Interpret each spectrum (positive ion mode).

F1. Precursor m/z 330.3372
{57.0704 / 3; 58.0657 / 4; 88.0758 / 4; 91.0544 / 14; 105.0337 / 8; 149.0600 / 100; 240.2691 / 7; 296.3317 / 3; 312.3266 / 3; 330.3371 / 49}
Likely formula C20H40O2 ([M+NH4]+, ion C20H44NO2+). Retention time: 5.0 min.

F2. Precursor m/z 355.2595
{57.0704 / 26 <C4H9+>; 71.0860 / 25 <C5H11+>; 180.1021 / 47 <C10H14NO2+>; 182.1177 / 63 <C10H16NO2+>; 200.1283 / 51 <C10H18NO3+>; 208.0971 / 100; 210.1126 / 44 <C11H16NO3+>; 226.1081 / 30 <C11H16NO4+>; 228.1234 / 26 <C11H18NO4+>; 312.2531 / 32 <C18H34NO3+>}
Best ion formula, uncertain: C19H35N2O4+. Another ion of the same compound would help confirm this. (p = 0.81). Retention time: 5.1 min.

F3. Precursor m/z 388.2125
{91.8920 / 23; 105.0336 / 21 <C7H5O+>; 126.0221 / 25; 163.0756 / 100 <C10H11O2+>; 177.0913 / 20 <C11H13O2+>; 199.0966 / 27 <C10H15O4+>; 223.0639 / 33; 223.0967 / 93 <C12H15O4+>; 241.1074 / 66 <C12H17O5+>; 297.1701 / 30 <C16H25O5+>}
Best ion formula, uncertain: C22H30NO5+. (p = 0.68). Retention time: 5.5 min.

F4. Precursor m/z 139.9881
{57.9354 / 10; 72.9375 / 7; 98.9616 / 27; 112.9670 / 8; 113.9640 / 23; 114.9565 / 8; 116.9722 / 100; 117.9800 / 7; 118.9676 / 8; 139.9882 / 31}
Reads as inorganic or metal-containing ion. (p = 0.80). Retention time: 5.4 min.

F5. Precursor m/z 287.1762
{55.0548 / 6 <C4H7+>; 83.0494 / 24 <C5H7O+>; 95.0493 / 3; 99.0442 / 3; 105.0337 / 100 <C7H5O+>; 106.0370 / 6; 148.0760 / 3; 176.1073 / 3; 204.1022 / 10 <C12H14NO2+>; 268.3003 / 3}
Best ion formula, uncertain: C17H23N2O2+. (p = 0.60). Retention time: 5.1 min.

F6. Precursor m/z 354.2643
{57.0705 / 31 <C4H9+>; 71.0859 / 31 <C5H11+>; 180.1020 / 37 <C10H14NO2+>; 182.1178 / 100 <C10H16NO2+>; 200.1283 / 94 <C10H18NO3+>; 208.0971 / 68; 224.1283 / 39 <C12H18NO3+>; 242.1390 / 45 <C12H20NO4+>; 312.2536 / 72 <C18H34NO3+>; 354.2643 / 37 <C20H36NO4+ (precursor)>}
Likely formula C20H35NO4 ([M+H]+, ion C20H36NO4+). (p = 0.74). Retention time: 5.2 min.

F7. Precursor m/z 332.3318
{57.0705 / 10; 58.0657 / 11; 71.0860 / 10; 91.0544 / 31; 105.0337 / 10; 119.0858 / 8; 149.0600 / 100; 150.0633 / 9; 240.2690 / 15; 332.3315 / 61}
Ion formula C23H42N+; adduct and structure open. Retention time: 5.3 min.

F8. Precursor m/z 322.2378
{57.0704 / 35 <C4H9+>; 71.0860 / 40 <C5H11+>; 85.1014 / 18 <C6H13+>; 89.0599 / 29; 95.0858 / 17 <C7H11+>; 109.1013 / 18 <C8H13+>; 133.0862 / 16; 151.0967 / 22; 293.1753 / 100; 309.1959 / 25}
Likely formula C19H28O3 ([M+NH4]+, ion C19H32NO3+). (p = 0.71). Retention time: 5.3 min.

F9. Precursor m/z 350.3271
{57.0704 / 100 <C4H9+>; 71.0859 / 91 <C5H11+>; 81.0188 / 17 <CH5O4+>; 85.1014 / 48 <C6H13+>; 89.0599 / 86; 133.0861 / 27; 151.0968 / 97 <C6H15O4+>; 152.1000 / 9; 194.1154 / 11; 333.3007 / 25 <C19H41O4+>}
[M+NH4]+ of C19H40O4; a weak lead is 2-[2-(2-tridecoxyethoxy)ethoxy]ethanol, CCCCCCCCCCCCCOCCOCCOCCO or something close to it. Likely class: Organooxygen compounds. (p = 0.57). Retention time: 5.2 min.
Ranked candidates for C19H40O4 [M+NH4]+: 2-[2-(2-tridecoxyethoxy)ethoxy]ethanol, CCCCCCCCCCCCCOCCOCCOCCO: 0.57 | 2-[2-[2-(11-methyldodecoxy)ethoxy]ethoxy]ethanol, CC(C)CCCCCCCCCCOCCOCCOCCO: 0.07 | something else: 0.36

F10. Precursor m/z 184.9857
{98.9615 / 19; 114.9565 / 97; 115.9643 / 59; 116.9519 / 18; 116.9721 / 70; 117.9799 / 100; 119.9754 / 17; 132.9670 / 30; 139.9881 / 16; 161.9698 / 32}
Reads as inorganic or metal-containing ion. (p = 0.80). Retention time: 5.2 min.

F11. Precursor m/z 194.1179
{58.0657 / 18 <C3H8N+>; 89.0599 / 11; 125.9643 / 10; 126.9723 / 13; 131.9512 / 16; 135.0442 / 53 <C8H7O2+>; 135.1170 / 38 <C10H15+>; 149.9618 / 13; 172.9777 / 14; 194.1178 / 100 <C11H16NO2+ (precursor)>}
Best ion formula, uncertain: C11H16NO2+. (p = 0.62). Retention time: 5.3 min.
Ranked candidates: (3-carboxyphenyl)methyl-trimethylazanium, C[N+](C)(C)Cc1cccc(C(=O)O)c1 as [M]+: 0.34 | (4-carboxyphenyl)methyl-trimethylazanium, C[N+](C)(C)Cc1ccc(C(=O)O)cc1 as [M]+: 0.12 | 1,3-Benzodioxolylbutanamine, CCC(N)Cc1ccc2c(c1)OCO2 as [M+H]+: 0.05 | something else: 0.49

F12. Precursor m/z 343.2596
{122.0966 / 27 <C8H12N+>; 136.0759 / 16 <C8H10NO+>; 141.0912 / 17 <C8H13O2+>; 150.0916 / 11 <C9H12NO+>; 163.0756 / 11 <C10H11O2+>; 168.1021 / 40 <C9H14NO2+>; 196.0970 / 100; 197.1004 / 11; 214.1076 / 48 <C10H16NO4+>; 252.1597 / 14}
Likely formula C18H31NO4 ([M+NH4]+, ion C18H35N2O4+). (p = 0.99). Retention time: 5.5 min.

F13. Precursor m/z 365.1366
{57.0704 / 7 <C4H9+>; 71.0860 / 12 <C5H11+>; 89.0599 / 8; 91.0543 / 5 <C7H7+>; 207.1131 / 16; 243.0999 / 3 <C13H16NaO3+>; 281.1864 / 6; 305.1733 / 3; 330.3163 / 9; 365.1366 / 100 <C20H22NaO5+ (precursor)>}
Best ion formula, uncertain: C20H22NaO5+. A better scan would help confirm this. (p = 0.78). Retention time: 5.2 min.

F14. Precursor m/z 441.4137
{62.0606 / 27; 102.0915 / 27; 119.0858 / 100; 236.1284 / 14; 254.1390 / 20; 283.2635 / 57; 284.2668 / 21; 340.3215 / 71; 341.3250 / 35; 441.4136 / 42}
Low-mass fragments fit 119.0858 C9H11+, 102.0915 C5H12NO+, 62.0606 C2H8NO+. Retention time: 5.4 min.

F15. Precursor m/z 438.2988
{57.0705 / 29 <C4H9+>; 71.0860 / 22 <C5H11+>; 85.1014 / 15 <C6H13+>; 89.0599 / 47; 133.0862 / 30; 239.1493 / 15; 266.2847 / 100 <C18H36N+>; 267.2882 / 21; 284.2952 / 46 <C18H38NO+>; 420.2880 / 16 <C21H43NO5P+>}
Likely the lipid LPE O-16:1 (C21H44NO6P, [M+H]+). (p = 0.89). Retention time: 5.2 min.

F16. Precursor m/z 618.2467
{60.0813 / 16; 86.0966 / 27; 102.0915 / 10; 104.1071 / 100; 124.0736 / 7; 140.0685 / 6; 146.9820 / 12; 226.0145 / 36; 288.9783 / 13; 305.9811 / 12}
Low-mass fragments fit 104.1071 C5H14NO+, 102.0915 C5H12NO+, 86.0966 C5H12N+, 60.0813 C3H10N+. Retention time: 5.1 min.

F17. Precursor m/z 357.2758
{57.0705 / 17 <C4H9+>; 71.0860 / 17 <C5H11+>; 136.1124 / 42 <C9H14N+>; 150.0916 / 19 <C9H12NO+>; 155.1071 / 17 <C9H15O2+>; 164.1072 / 26 <C10H14NO+>; 168.1024 / 18 <C9H14NO2+>; 182.1179 / 46 <C10H16NO2+>; 210.1127 / 100; 228.1234 / 48 <C11H18NO4+>}
Likely formula C19H33NO4 ([M+NH4]+, ion C19H37N2O4+). (p = 0.94). Retention time: 5.3 min.

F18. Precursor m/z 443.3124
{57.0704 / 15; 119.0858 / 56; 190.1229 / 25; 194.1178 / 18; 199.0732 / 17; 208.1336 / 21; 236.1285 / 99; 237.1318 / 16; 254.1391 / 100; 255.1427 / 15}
Tentative formulas, best first: C23H43N2O6+ (83% of fragment height). If C23H43N2O6+: fragments: 254.1391 C13H20NO4+, 236.1285 C13H18NO3+, 208.1336 C12H18NO2+, 194.1178 C11H16NO2+, 190.1229 C12H16NO+, 119.0858 C9H11+, 57.0704 C4H9+. Retention time: 5.3 min.

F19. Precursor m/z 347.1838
{69.0703 / 5 <C5H9+>; 81.0701 / 4 <C6H9+>; 91.0544 / 5 <C7H7+>; 91.8930 / 4; 139.0388 / 5 <C7H7O3+>; 141.0547 / 7 <C7H9O3+>; 254.2476 / 8; 283.8765 / 4; 291.1202 / 4 <C14H20NaO5+>; 347.1834 / 100 <C18H28NaO5+ (precursor)>}
Likely formula C18H28O5 ([M+Na]+, ion C18H28NaO5+). Another ion of the same compound would help confirm this. (p = 0.74). Retention time: 5.0 min.

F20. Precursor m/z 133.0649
{79.0546 / 11 <C6H7+>; 89.0021 / 28; 98.0074 / 13; 103.0545 / 6 <C8H7+>; 105.0701 / 49 <C8H9+>; 106.0734 / 4; 117.9598 / 8; 123.0806 / 31; 124.0841 / 3; 133.0650 / 100 <C9H9O+ (precursor)>}
Likely formula C9H10O2 ([M+H-H2O]+, ion C9H9O+). Likely class: Benzene and substituted derivatives. A better scan would help confirm this. (p = 0.92). Retention time: 5.2 min.
Ranked candidates for C9H10O2 [M+H-H2O]+: 3,5-dimethylbenzoic acid, Cc1cc(C)cc(C(=O)O)c1: 0.33 | 4-ethylbenzoic-acid, CCc1ccc(C(=O)O)cc1: 0.10 | 3,4-Dimethylbenzoic acid, Cc1ccc(C(=O)O)cc1C: 0.10 | something else: 0.47

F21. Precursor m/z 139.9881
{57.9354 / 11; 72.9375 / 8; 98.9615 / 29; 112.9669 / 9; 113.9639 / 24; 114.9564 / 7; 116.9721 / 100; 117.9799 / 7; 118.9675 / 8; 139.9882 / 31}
Reads as inorganic or metal-containing ion. (p = 0.80). Retention time: 5.1 min.

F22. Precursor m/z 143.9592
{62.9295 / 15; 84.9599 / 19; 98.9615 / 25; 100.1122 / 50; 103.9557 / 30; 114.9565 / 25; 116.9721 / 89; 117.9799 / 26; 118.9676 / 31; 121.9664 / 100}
Reads as inorganic or metal-containing ion. (p = 0.80). Retention time: 5.3 min.

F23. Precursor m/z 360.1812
{91.0544 / 1; 105.0337 / 40 <C7H5O+>; 106.0370 / 3; 111.0443 / 1; 153.0549 / 5 <C8H9O3+>; 163.0756 / 100 <C10H11O2+>; 164.0789 / 11; 171.0654 / 3; 227.1281 / 2}
[M+NH4]+ of C20H22O5; best candidate, uncertain: Di(propylene glycol) dibenzoate, CC(COCC(C)OC(=O)c1ccccc1)OC(=O)c1ccccc1. Likely class: Benzene and substituted derivatives. (p = 0.63). Retention time: 5.4 min.
Ranked candidates for C20H22O5 [M+NH4]+: Di(propylene glycol) dibenzoate, CC(COCC(C)OC(=O)c1ccccc1)OC(=O)c1ccccc1: 0.63 | 2-(2-benzoyloxypropoxy)propyl benzoate, CC(COC(=O)c1ccccc1)OCC(C)OC(=O)c1ccccc1: 0.14 | 2-(1-benzoyloxypropan-2-yloxy)propyl benzoate, CC(COC(=O)c1ccccc1)OC(C)COC(=O)c1ccccc1: 0.06 | 3-(3-benzoyloxypropoxy)propyl benzoate, O=C(OCCCOCCCOC(=O)c1ccccc1)c1ccccc1: 0.04 | something else: 0.13

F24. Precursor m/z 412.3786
{102.0915 / 10 <C5H12NO+>; 115.0755 / 12 <C6H11O2+>; 119.0857 / 100 <C9H11+>; 133.0651 / 14 <C9H9O+>; 135.0806 / 14 <C9H11O+>; 238.1439 / 9; 255.2320 / 26 <C16H31O2+>; 312.2901 / 35 <C19H38NO2+>; 313.2935 / 8; 412.3791 / 36 <C25H50NO3+ (precursor)>}
Likely formula C25H49NO3 ([M+H]+, ion C25H50NO3+). (p = 0.80). Retention time: 5.0 min.
Ranked candidates for C25H49NO3 [M+H]+: CCCCCCCCCCCCCC(=O)OCCN1C(C)(C)CC(O)CC1(C)C (in silico): 0.15 | something else: 0.85

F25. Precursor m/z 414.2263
{71.0859 / 8 <C5H11+>; 89.0599 / 12; 95.0493 / 21 <C6H7O+>; 95.0857 / 8 <C7H11+>; 119.0858 / 100 <C9H11+>; 121.0651 / 11 <C8H9O+>; 133.0650 / 24 <C9H9O+>; 135.0805 / 16 <C9H11O+>; 263.1282 / 10 <C15H19O4+>; 271.1543 / 15 <C14H23O5+>}
Best ion formula, uncertain: C24H32NO5+. A better scan would help confirm this. (p = 0.71). Retention time: 5.5 min.

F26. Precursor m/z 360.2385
{105.0337 / 41 <C7H5O+>; 111.0442 / 4; 125.0600 / 15 <C7H9O2+>; 135.0443 / 7 <C8H7O2+>; 153.0549 / 54 <C8H9O3+>; 154.0582 / 4; 163.0756 / 100 <C10H11O2+>; 164.0790 / 12; 171.0654 / 62 <C8H11O4+>; 172.0688 / 6}
Likely formula C18H30O6 ([M+NH4]+, ion C18H34NO6+). (p = 0.79). Retention time: 5.1 min.

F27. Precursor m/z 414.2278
{107.0856 / 8 <C8H11+>; 111.0443 / 4; 115.0755 / 20 <C6H11O2+>; 119.0857 / 100 <C9H11+>; 120.0890 / 8; 129.0546 / 4 <C6H9O3+>; 133.0650 / 22 <C9H9O+>; 135.0807 / 13 <C9H11O+>; 238.1443 / 4 <C13H20NO3+>; 263.1281 / 3}
Likely formula C24H28O5 ([M+NH4]+, ion C24H32NO5+). (p = 0.85). Retention time: 5.1 min.

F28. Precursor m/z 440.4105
{62.0605 / 32 <C2H8NO+>; 85.0650 / 16 <C5H9O+>; 102.0915 / 37 <C5H12NO+>; 119.0857 / 70 <C9H11+>; 283.2635 / 88 <C18H35O2+>; 284.2669 / 18; 300.2901 / 16 <C18H38NO2+>; 340.3215 / 100 <C21H42NO2+>; 341.3247 / 25; 440.4103 / 97 <C27H54NO3+ (precursor)>}
Likely formula C27H53NO3 ([M+H]+, ion C27H54NO3+). (p = 0.85). Retention time: 5.4 min.

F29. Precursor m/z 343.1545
{105.0337 / 70 <C7H5O+>; 106.0370 / 5; 122.0966 / 4; 136.0760 / 3; 141.0912 / 3; 163.0756 / 100 <C10H11O2+>; 164.0790 / 11; 168.1022 / 8; 196.0971 / 18; 214.1077 / 9}
[M+H]+ of C20H22O5; probably Di(propylene glycol) dibenzoate, CC(COCC(C)OC(=O)c1ccccc1)OC(=O)c1ccccc1 or a near isomer. Likely class: Benzene and substituted derivatives. (p = 0.90). Retention time: 5.4 min.
Ranked candidates for C20H22O5 [M+H]+: Di(propylene glycol) dibenzoate, CC(COCC(C)OC(=O)c1ccccc1)OC(=O)c1ccccc1: 0.48 | 2-(2-benzoyloxypropoxy)propyl benzoate, CC(COC(=O)c1ccccc1)OCC(C)OC(=O)c1ccccc1: 0.16 | 3-(3-benzoyloxypropoxy)propyl benzoate, O=C(OCCCOCCCOC(=O)c1ccccc1)c1ccccc1: 0.05 | 2-(1-benzoyloxypropan-2-yloxy)propyl benzoate, CC(COC(=O)c1ccccc1)OC(C)COC(=O)c1ccccc1: 0.05 | something else: 0.26

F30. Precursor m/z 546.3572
{57.0704 / 5 <C4H9+>; 60.0814 / 6 <C3H10N+>; 86.0966 / 23 <C5H12N+>; 89.0599 / 15; 104.1071 / 86 <C5H14NO+>; 119.0858 / 12 <C9H11+>; 133.0862 / 5; 146.9820 / 9; 184.0736 / 100 <C5H15NO4P+>; 487.2795 / 9}
Likely formula C28H52NO7P ([M+H]+, ion C28H53NO7P+). Likely class: Glycerophospholipids. (p = 0.72). Retention time: 5.0 min.

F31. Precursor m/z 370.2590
{155.1068 / 33 <C9H15O2+>; 157.1016 / 35 <C12H13+>; 182.1178 / 100 <C10H16NO2+>; 185.1326 / 30 <C14H17+>; 200.1283 / 41 <C10H18NO3+>; 209.1176 / 57 <C12H17O3+>; 237.1125 / 68; 269.1385 / 32 <C14H21O5+>; 283.2635 / 47 <C18H35O2+>; 325.2011 / 29 <C18H29O5+>}
Best ion formula, uncertain: C20H36NO5+. (p = 0.76). Retention time: 5.0 min.

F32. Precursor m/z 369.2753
{57.0705 / 23 <C4H9+>; 71.0859 / 23 <C5H11+>; 136.1123 / 22 <C9H14N+>; 155.1069 / 25 <C9H15O2+>; 182.1178 / 100 <C10H16NO2+>; 194.1177 / 40 <C11H16NO2+>; 200.1283 / 46 <C10H18NO3+>; 222.1128 / 79; 240.1233 / 29 <C12H18NO4+>; 324.3265 / 67}
Best ion formula, uncertain: C20H37N2O4+. (p = 0.54). Retention time: 5.5 min.

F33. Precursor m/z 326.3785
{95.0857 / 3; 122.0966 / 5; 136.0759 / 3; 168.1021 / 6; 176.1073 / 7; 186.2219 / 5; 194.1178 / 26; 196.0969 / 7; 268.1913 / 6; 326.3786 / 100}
Best ion formula, uncertain: C22H48N+. Retention time: 5.1 min.

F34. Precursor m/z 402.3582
{57.0704 / 2; 71.0859 / 2; 95.0856 / 2; 133.0650 / 28 <C9H9O+>; 134.0683 / 3; 251.1281 / 2; 283.2635 / 100 <C18H35O2+>; 284.2669 / 21; 285.2700 / 1; 402.3584 / 18 <C23H48NO4+ (precursor)>}
Best ion formula, uncertain: C23H48NO4+. (p = 0.60). Retention time: 5.2 min.
Ranked candidates: 2-(2-prop-2-enoxyethoxy)ethyl hexadecanoate, C=CCOCCOCCOC(=O)CCCCCCCCCCCCCCC as [M+NH4]+: 0.17 | 2-hexadecanoyloxyethyl-bis(2-hydroxyethyl)-methylazanium, CCCCCCCCCCCCCCCC(=O)OCC[N+](C)(CCO)CCO as [M]+: 0.08 | something else: 0.75

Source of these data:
Organism or sample type: Mus musculus
Mass spectrometer: Q Exactive
Preparation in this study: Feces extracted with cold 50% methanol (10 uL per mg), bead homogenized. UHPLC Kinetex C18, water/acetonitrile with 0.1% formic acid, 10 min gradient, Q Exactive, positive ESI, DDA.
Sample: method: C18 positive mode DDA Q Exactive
Dataset: Maternal Infant Mouse Antibiotics
